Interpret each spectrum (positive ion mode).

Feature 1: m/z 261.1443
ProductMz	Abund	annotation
84.045	4	C4H6NO+
86.097	100	C5H12N+
102.055	3
130.050	5	C5H8NO3+
132.012	1
148.060	23	C5H10NO4+
261.144	12	C11H21N2O5+ precursor
ID: Likely Leu-Glu, CC(C)CC(N)C(=O)NC(CCC(=O)O)C(=O)O or a close isomer (C11H20N2O5, [M+H]+). Likely class: Carboxylic acids and derivatives. Retention time: 1.9 min.
Candidates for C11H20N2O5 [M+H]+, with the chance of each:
Leu-Glu, CC(C)CC(N)C(=O)NC(CCC(=O)O)C(=O)O 0.74
none of these 0.26

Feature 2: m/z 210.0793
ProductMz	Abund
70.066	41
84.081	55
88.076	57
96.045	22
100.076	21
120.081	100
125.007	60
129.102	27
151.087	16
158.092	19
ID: The ion is C7H16NO4S+. This scan alone may not settle the call. Retention time: 1.8 min.

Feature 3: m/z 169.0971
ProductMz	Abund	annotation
70.066	6	C4H8N+ (loss of C4H5NO2)
95.061	5	C5H7N2+ (loss of C3H6O2)
96.069	5
110.072	9
125.071	44	C6H9N2O+ (loss of C2H4O)
151.048	33
151.098	6
152.032	14
152.071	8	C8H10NO2+ (loss of NH3)
169.097	100	C8H13N2O2+ precursor
ID: C8H13N2O2+; most likely C8H12N2O2 as [M+H]+. No structure assigned. Retention time: 1.1 min.
Candidates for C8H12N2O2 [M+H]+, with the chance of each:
1-(2-hydroxyethyl)-4,6-dimethylpyrimidin-2-one, Cc1cc(C)n(CCO)c(=O)n1 0.15
none of these 0.85

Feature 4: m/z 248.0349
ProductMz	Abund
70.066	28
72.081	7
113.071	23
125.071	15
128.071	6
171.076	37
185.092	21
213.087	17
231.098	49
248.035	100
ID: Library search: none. Formula: undetermined. By mass alone: 128.071 C6H10NO2+, 125.071 C6H9N2O+, 113.071 C5H9N2O+, 70.066 C4H8N+. Commonly read as 70.066 (proline immonium), though other structures fit. Retention time: 1.3 min.

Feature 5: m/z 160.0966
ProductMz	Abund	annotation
70.066	19	C4H8N+ (loss of C3H6O3)
72.045	12	C3H6NO+ (loss of C4H8O2)
81.053	17
82.074	17
86.061	24	C4H8NO+ (loss of C3H6O2)
90.055	100	C3H8NO2+ (loss of C4H6O)
114.055	54	C5H8NO2+ (loss of C2H6O)
125.079	59
132.066	12	C5H10NO3+ (loss of C2H4)
144.066	30	C6H10NO3+ (loss of CH4)
ID: C7H14NO3+; most likely C7H13NO3 as [M+H]+. No structure assigned. Retention time: 1.1 min.

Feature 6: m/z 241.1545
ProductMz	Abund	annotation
70.066	34	C4H8N+
72.081	16	C4H10N+
84.045	33	C4H6NO+
84.081	42	C5H10N+
86.097	100	C5H12N+
110.072	13
114.055	30	C5H8NO2+
156.066	17	C7H10NO3+ (loss of C5H11N)
197.128	25	C10H17N2O2+ (loss of C2H4O)
225.086	19
ID: Tentative composition C12H21N2O3+. Retention time: 1.9 min.

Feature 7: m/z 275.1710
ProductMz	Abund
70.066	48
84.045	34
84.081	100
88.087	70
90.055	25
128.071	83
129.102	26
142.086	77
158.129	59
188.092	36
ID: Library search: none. Formula candidates: C11H23N4O4+ (96% of fragment height). If C11H23N4O4+: main product ions: 188.092 C8H14NO4+, 158.129 C7H16N3O+, 142.086 C7H12NO2+, 129.102 C6H13N2O+, 128.071 C6H10NO2+, 90.055 C3H8NO2+, 88.087 C3H10N3+, 84.081 C5H10N+, 84.045 C4H6NO+, 70.066 C4H8N+. Retention time: 1.1 min.

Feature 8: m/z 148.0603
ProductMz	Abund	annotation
72.045	3
84.045	100	C4H6NO+ (loss of CH2O2 + H2O)
85.048	9
86.049	31
102.055	17	C4H8NO2+ (loss of CH2O2)
103.059	2
104.060	16
104.071	2
130.050	6	C5H8NO3+ (loss of H2O)
132.054	21
ID: Likely glutamic acid, NC(CCC(=O)O)C(=O)O (C5H9NO4, [M+H]+). Likely class: Carboxylic acids and derivatives. Retention time: 1.1 min.
Candidates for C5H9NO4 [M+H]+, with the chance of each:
glutamic acid, NC(CCC(=O)O)C(=O)O 0.84
none of these 0.16

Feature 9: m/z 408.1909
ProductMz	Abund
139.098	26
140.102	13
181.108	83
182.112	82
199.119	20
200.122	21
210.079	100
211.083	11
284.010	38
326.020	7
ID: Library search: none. Formula candidates: C15H30N5O6S+ (71% of fragment height). By mass alone: 139.098 C6H11N4+. Retention time: 1.4 min.

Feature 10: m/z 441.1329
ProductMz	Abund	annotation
86.097	7	C5H12N+
144.066	7	C6H10NO3+
144.993	8	C3H6NaO3S+
210.079	100	C7H16NO4S+
211.083	17
216.086	7
232.061	96
233.065	13
234.058	77
234.097	23	C9H16NO6+
ID: Tentative composition C14H30N2NaO8S2+. Likely class: Oxazinanes. Retention time: 1.3 min.

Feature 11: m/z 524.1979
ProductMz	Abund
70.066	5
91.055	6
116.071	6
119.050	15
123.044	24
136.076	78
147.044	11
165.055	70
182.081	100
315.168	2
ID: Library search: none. Formula candidates: C21H34NO14+ (78% of fragment height). If C21H34NO14+: main product ions: 182.081 C9H12NO3+, 165.055 C9H9O3+, 147.044 C9H7O2+, 123.044 C7H7O2+, 119.050 C8H7O+, 91.055 C7H7+. Retention time: 2.0 min.

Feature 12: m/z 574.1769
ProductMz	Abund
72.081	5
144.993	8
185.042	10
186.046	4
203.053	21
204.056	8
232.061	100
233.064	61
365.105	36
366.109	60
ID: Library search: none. Formula candidates: C32H27F3N3O2S+ (100% of fragment height). Top candidate: [M+H]+ of C32H26F3N3O2S. If C32H27F3N3O2S+: main product ions: 233.064 C13H13O2S+, 203.053 C12H11OS+, 72.081 C4H10N+. Retention time: 1.4 min.

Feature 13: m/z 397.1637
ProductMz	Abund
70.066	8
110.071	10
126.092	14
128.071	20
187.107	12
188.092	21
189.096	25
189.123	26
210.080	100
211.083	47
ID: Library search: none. Formula: undetermined. By mass alone: 128.071 C6H10NO2+, 126.092 C7H12NO+, 110.071 C5H8N3+. Retention time: 1.6 min.

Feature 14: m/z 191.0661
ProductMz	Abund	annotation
70.029	100	C3H4NO+
70.066	7	C4H8N+
74.024	51	C2H4NO2+
76.040	73	C2H6NO2+
86.061	16	C4H8NO+
88.040	9	C3H6NO2+
128.071	11
145.061	70	C5H9N2O3+ (loss of CH2O2)
145.106	9
191.066	17	C6H11N2O5+ precursor
ID: Tentatively H-ASP(GLY-OH)-OH, NC(CC(=O)NCC(=O)O)C(=O)O (C6H10N2O5, [M+H]+). Retention time: 1.5 min.
Candidates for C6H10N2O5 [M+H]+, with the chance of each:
H-ASP(GLY-OH)-OH, NC(CC(=O)NCC(=O)O)C(=O)O 0.54
NC(CC(=O)O)C(=O)NCC(=O)O 0.08
none of these 0.38

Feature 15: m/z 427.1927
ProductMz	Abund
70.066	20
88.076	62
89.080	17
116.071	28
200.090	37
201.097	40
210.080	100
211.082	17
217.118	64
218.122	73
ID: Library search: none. Formula: undetermined. By mass alone: 116.071 C5H10NO2+, 88.076 C4H10NO+, 70.066 C4H8N+. Commonly read as 70.066 (proline immonium), though other structures fit. Retention time: 1.3 min.

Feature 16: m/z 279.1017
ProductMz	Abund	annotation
70.066	100	C4H8N+
72.081	30	C4H10N+
84.081	37	C5H10N+
86.097	27	C5H12N+
104.053	45	C4H10NS+
105.057	25	C7H7N+•
129.102	19	C6H13N2O+
173.046	20
175.119	26
220.060	21
ID: Tentative composition C10H19N2O5S+. This spectrum alone may not be enough to confirm it. Retention time: 1.7 min.
Candidates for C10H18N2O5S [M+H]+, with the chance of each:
Met-Glu, CSCCC(N)C(=O)NC(CCC(=O)O)C(=O)O 0.23
none of these 0.77

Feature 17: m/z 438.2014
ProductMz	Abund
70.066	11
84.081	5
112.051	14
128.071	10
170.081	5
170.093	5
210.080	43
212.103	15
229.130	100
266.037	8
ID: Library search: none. Formula candidates: C16H32N5O7S+ (88% of fragment height). By mass alone: 128.071 C6H10NO2+, 112.051 C4H6N3O+, 70.066 C4H8N+. Retention time: 1.3 min.

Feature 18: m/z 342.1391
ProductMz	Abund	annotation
70.066	14
85.029	55	C4H5O2+
97.029	18	C5H5O2+
110.072	23
127.039	41	C6H7O3+
132.102	16
133.106	13
145.050	35	C6H9O4+
210.080	100
211.083	41
ID: C12H24NO10+; most likely C12H20O10 as [M+NH4]+. No structure assigned. Retention time: 1.2 min.
Candidates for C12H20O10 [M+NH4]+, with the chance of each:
OCC1OC(OC2(CO)OC3COC2C3O)C(O)C(O)C1O 0.05
OCC1OC(OC2C3COC(O3)C(O)C2O)C(O)C(O)C1O 0.05
OCC1OC2OC3C(OC(CO)C(O)C3O)OC2C(O)C1O 0.04
none of these 0.86

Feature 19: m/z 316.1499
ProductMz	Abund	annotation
70.066	100	C4H8N+
84.045	6	C4H6NO+
84.081	5	C5H10N+
90.056	5	C3H8NO2+
141.102	22	C7H13N2O+
169.097	17	C8H13N2O2+
181.097	8	C9H13N2O2+
209.092	10	C10H13N2O3+
245.113	52	C10H17N2O5+ (loss of C3H5NO)
316.150	13	C13H22N3O6+ precursor
ID: Tentatively Ala-Pro-Glu, CC(N)C(=O)N1CCCC1C(=O)NC(CCC(=O)O)C(=O)O or a related isomer (C13H21N3O6, [M+H]+). Retention time: 1.7 min.
Candidates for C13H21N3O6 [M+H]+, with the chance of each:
Ala-Pro-Glu, CC(N)C(=O)N1CCCC1C(=O)NC(CCC(=O)O)C(=O)O 0.67
none of these 0.33

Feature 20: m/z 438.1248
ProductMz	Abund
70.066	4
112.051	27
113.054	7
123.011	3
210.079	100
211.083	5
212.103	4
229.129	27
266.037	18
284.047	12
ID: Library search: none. Formula candidates: C17H20N5O9+ (87% of fragment height). By mass alone: 112.051 C4H6N3O+. Retention time: 1.4 min.

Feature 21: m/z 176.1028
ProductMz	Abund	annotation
70.066	100	C4H8N+
71.069	18
84.045	10	C4H6NO+ (loss of C2H8N2O2)
84.081	35	C5H10N+ (loss of CH4N2O3)
88.040	14	C3H6NO2+ (loss of C3H8N2O)
113.071	42	C5H9N2O+ (loss of CH5NO2)
114.075	9
115.076	24
118.087	14	C5H12NO2+ (loss of CH2N2O)
161.081	83
ID: Tentatively Citrulline, NC(=O)NCCCC(N)C(=O)O or a related isomer (C6H13N3O3, [M+H]+). Retention time: 1.1 min.
Candidates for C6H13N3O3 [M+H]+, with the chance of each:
Citrulline, NC(=O)NCCCC(N)C(=O)O 0.26
none of these 0.74

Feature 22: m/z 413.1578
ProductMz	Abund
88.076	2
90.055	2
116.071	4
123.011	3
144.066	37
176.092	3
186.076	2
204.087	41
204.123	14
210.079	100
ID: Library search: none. Formula: undetermined. Neutral losses: C8H13NO5 to 210.079. By mass alone: 144.066 C6H10NO3+. Retention time: 1.4 min.

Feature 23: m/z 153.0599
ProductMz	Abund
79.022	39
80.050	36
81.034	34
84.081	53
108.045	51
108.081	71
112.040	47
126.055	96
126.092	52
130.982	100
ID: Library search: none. Formula: undetermined. By mass alone: 108.081 C7H10N+, 80.050 C5H6N+. Retention time: 1.7 min.

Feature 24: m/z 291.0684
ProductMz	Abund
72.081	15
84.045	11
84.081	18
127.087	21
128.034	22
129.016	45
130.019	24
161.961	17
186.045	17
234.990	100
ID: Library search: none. Formula: undetermined. Neutral losses: C6H10O5 to 129.016. By mass alone: 128.034 C5H6NO3+, 127.087 C6H11N2O+, 84.081 C5H10N+, 84.045 C4H6NO+, 72.081 C4H10N+. Commonly read as 84.081 (lysine or pipecolate immonium), though other structures fit. Retention time: 2.0 min.

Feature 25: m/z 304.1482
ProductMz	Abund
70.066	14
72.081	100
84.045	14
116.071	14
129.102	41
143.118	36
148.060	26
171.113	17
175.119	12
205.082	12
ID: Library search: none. Formula candidates: C16H22N3OS+ (50% of fragment height). By mass alone: 143.118 C7H15N2O+, 129.102 C6H13N2O+, 116.071 C5H10NO2+, 84.045 C4H6NO+, 72.081 C4H10N+, 70.066 C4H8N+. Retention time: 1.7 min.

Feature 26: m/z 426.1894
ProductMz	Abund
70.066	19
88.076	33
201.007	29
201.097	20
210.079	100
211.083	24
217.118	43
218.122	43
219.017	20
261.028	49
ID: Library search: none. Formula: undetermined. By mass alone: 88.076 C4H10NO+. Retention time: 1.5 min.

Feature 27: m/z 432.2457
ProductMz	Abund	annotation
70.066	30	C4H8N+
72.081	40	C4H10N+
84.081	53	C5H10N+
86.097	47	C5H12N+
129.102	64	C6H13N2O+
130.086	27	C6H12NO2+
147.113	34	C6H15N2O2+
159.113	37	C7H15N2O2+
204.123	100	C9H18NO4+
229.130	70	C9H17N4O3+
ID: Tentative composition C18H34N5O7+. This spectrum alone may not be enough to confirm it. Retention time: 1.7 min.

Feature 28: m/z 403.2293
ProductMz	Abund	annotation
70.066	78	C4H8N+
86.097	27	C5H12N+
112.087	19	C5H10N3+
116.071	9	C5H10NO2+
157.108	9	C6H13N4O+
158.092	9	C6H12N3O2+
175.119	35	C6H15N4O2+
225.171	10	C11H21N4O+
304.161	7	C11H22N5O5+ (loss of C5H9NO)
403.230	100	C16H31N6O6+ precursor
ID: Tentatively aspartylleucylarginine, CC(C)CC(NC(=O)C(N)CC(=O)O)C(=O)NC(CCCN=C(N)N)C(=O)O or a related isomer (C16H30N6O6, [M+H]+). Retention time: 1.7 min.
Candidates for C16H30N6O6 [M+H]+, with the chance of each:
aspartylleucylarginine, CC(C)CC(NC(=O)C(N)CC(=O)O)C(=O)NC(CCCN=C(N)N)C(=O)O 0.29
Asp-Ile-Arg, CCC(C)C(NC(=O)C(N)CC(=O)O)C(=O)NC(CCCN=C(N)N)C(=O)O 0.10
none of these 0.61

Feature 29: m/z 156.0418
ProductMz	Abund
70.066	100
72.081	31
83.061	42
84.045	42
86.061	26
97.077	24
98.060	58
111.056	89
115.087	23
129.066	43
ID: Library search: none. Formula: undetermined. By mass alone: 84.045 C4H6NO+, 72.081 C4H10N+. Commonly read as 84.045 (glutamate or glutamine fragment), though other structures fit. Retention time: 1.1 min.

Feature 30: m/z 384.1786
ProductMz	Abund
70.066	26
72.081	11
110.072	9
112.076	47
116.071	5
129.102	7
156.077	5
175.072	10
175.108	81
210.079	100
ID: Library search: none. Formula: undetermined. By mass alone: 129.102 C6H13N2O+, 112.076 C6H10NO+, 110.072 C5H8N3+, 72.081 C4H10N+, 70.066 C4H8N+. Commonly read as 70.066 (proline immonium), though other structures fit. Retention time: 1.2 min.

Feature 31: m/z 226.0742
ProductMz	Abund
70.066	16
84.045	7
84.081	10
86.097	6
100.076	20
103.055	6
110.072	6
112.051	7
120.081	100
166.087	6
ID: The ion is C7H16NO5S+. This scan alone may not settle the call. Some main peaks are unassigned, so the spectrum may be mixed. Retention time: 1.7 min.

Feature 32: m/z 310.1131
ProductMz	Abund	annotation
70.066	53	C4H8N+
84.081	44	C5H10N+
98.061	18	C5H8NO+
126.055	21	C6H8NO2+
136.076	100	C8H10NO+
138.055	67	C7H8NO2+
144.065	17	C6H10NO3+
168.066	19	C8H10NO3+
207.113	25
213.123	33
ID: C11H20NO9+; most likely C11H19NO9 as [M+H]+. No structure assigned. Retention time: 2.0 min.

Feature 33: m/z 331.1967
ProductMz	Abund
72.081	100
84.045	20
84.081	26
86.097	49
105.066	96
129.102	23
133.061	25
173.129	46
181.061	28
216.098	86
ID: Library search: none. Formula: undetermined. By mass alone: 173.129 C8H17N2O2+, 129.102 C6H13N2O+, 105.066 C3H9N2O2+, 86.097 C5H12N+, 84.081 C5H10N+, 84.045 C4H6NO+, 72.081 C4H10N+. Commonly read as 86.097 (leucine or isoleucine immonium), 84.081 (lysine or pipecolate immonium), 84.045 (glutamate or glutamine fragment), though other structures fit. Retention time: 1.8 min.

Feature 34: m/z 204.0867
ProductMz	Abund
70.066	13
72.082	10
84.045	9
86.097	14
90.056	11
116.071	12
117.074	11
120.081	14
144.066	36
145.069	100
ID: C8H14NO5+; most likely C8H13NO5 as [M+H]+. No structure assigned. Retention time: 1.9 min.

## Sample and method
Organism: Streptomyces clavuligerus
MS platform: Q Exactive
Extract: methanol
Genotype: nocE overexpression
Project: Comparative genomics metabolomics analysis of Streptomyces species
